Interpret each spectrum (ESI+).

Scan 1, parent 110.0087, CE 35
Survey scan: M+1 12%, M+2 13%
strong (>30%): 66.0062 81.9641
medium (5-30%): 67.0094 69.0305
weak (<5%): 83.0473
Reads as inorganic or metal-containing ion. This scan alone may not settle the call. (p = 0.78). Elutes at 4.7 min.

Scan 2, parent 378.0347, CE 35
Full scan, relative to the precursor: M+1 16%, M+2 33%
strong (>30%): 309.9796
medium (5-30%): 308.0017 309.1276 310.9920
Reads as inorganic or metal-containing ion. This scan alone may not settle the call. (p = 0.78). Elutes at 4.6 min.

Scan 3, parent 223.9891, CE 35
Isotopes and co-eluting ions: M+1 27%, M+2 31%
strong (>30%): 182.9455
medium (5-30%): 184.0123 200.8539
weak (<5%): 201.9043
Reads as inorganic or metal-containing ion. (p = 0.65). Elutes at 4.7 min.

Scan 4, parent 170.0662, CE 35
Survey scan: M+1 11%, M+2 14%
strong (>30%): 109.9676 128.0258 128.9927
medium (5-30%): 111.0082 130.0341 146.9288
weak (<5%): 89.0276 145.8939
Reads as magnesium adduct ion (MgC7H11N2Na+). This scan alone may not settle the call. (p = 0.72). Elutes at 4.7 min.

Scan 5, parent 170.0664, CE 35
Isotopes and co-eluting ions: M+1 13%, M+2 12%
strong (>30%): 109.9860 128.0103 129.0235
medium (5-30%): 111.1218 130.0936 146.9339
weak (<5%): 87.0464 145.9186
Reads as magnesium adduct ion (MgC7H11N2Na+). This scan alone may not settle the call. (p = 0.72). Elutes at 4.7 min.

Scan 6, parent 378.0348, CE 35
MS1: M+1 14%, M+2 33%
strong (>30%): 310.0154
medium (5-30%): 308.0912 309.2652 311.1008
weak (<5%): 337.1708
Reads as inorganic or metal-containing ion. This scan alone may not settle the call. (p = 0.78). Elutes at 4.7 min.

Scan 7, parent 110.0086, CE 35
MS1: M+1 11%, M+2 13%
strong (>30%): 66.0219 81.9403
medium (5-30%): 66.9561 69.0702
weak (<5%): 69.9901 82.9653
Reads as inorganic or metal-containing ion. This scan alone may not settle the call. (p = 0.78). Elutes at 4.6 min.

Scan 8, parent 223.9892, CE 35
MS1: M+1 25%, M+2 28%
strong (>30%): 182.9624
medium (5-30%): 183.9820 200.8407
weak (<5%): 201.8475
Reads as inorganic or metal-containing ion. (p = 0.65). Elutes at 4.7 min.

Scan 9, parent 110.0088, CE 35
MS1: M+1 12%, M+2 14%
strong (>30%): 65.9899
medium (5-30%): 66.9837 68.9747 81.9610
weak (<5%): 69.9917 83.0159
Reads as inorganic or metal-containing ion. This scan alone may not settle the call. (p = 0.78). Elutes at 4.7 min.

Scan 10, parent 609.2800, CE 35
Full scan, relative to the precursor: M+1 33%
strong (>30%): 397.2200 398.2743 448.2546 449.2451 578.2736
medium (5-30%): 195.0533 365.2512 366.3232 436.1776 [C25H26NO6+] 437.2601 [C30H33N2O+]
[M+H]+ of C33H40N2O9; best candidate, uncertain: Reserpine, COC(=O)C1C2CC3c4[nH]c5cc(OC)ccc5c4CCN3CC2CC(OC(=O)c2cc(OC)c(OC)c(OC)c2)C1OC. This scan alone may not settle the call. (p = 0.52). Elutes at 4.6 min.
Possible structures for C33H40N2O9 [M+H]+ (probability): Reserpine, COC(=O)C1C2CC3c4[nH]c5cc(OC)ccc5c4CCN3CC2CC(OC(=O)c2cc(OC)c(OC)c(OC)c2)C1OC, p=52%; Methoserpidine, COC(=O)C1C2CC3c4[nH]c5ccc(OC)cc5c4CCN3CC2CC(OC(=O)c2cc(OC)c(OC)c(OC)c2)C1OC, p=7%; not listed, p=41%

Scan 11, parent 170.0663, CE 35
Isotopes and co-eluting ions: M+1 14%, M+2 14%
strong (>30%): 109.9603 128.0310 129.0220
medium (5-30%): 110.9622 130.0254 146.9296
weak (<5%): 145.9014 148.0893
Reads as magnesium adduct ion (MgC7H11N2Na+). This scan alone may not settle the call. (p = 0.72). Elutes at 4.7 min.

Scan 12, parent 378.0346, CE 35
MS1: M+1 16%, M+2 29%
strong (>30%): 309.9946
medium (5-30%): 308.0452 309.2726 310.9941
Reads as inorganic or metal-containing ion. This scan alone may not settle the call. (p = 0.78). Elutes at 4.6 min.

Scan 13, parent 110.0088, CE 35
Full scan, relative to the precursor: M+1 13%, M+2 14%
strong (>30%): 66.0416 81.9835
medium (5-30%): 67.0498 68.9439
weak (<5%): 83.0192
Reads as inorganic or metal-containing ion. This scan alone may not settle the call. (p = 0.78). Elutes at 4.7 min.

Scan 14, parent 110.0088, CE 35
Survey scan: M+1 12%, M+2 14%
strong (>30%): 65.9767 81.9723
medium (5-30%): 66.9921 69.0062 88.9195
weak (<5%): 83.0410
Reads as inorganic or metal-containing ion. (p = 0.80). Elutes at 4.7 min.

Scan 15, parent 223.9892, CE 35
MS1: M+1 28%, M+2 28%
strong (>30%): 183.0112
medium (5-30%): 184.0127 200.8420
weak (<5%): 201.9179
Reads as inorganic or metal-containing ion. This scan alone may not settle the call. (p = 0.78). Elutes at 4.7 min.

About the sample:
Listed for the study as a whole: Jatropha curcas, blank sample
MS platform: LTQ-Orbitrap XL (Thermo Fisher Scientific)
This injection: organism: Jatropha curcas; isolate: KDRI2022_SE15_JC0001; dev stage: stage 1 (female flower-buds)
Title: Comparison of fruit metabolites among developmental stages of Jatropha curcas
